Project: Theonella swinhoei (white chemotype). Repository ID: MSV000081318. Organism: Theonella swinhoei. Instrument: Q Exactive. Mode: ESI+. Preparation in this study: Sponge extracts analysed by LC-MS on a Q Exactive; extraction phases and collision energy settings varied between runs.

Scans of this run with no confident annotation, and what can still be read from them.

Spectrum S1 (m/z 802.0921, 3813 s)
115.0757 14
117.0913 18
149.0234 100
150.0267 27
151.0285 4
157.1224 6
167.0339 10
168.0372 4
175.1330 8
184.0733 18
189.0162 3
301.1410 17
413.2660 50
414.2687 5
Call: Small ions: 117.0913 C6H13O2+, 115.0757 C6H11O2+.

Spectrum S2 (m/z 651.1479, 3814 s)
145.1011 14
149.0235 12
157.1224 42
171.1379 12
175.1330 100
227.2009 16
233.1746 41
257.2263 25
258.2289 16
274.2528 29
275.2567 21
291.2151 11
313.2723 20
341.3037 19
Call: Unassigned.

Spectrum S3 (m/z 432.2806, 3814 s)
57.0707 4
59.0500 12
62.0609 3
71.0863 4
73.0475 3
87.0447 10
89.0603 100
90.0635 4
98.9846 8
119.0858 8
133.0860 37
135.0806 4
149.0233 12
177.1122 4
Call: Small ions: 119.0858 C9H11+, 89.0603 C4H9O2+, 87.0447 C4H7O2+, 59.0500 C3H7O+. Commonly read as 89.0603 (polyethylene glycol unit), though other structures fit.
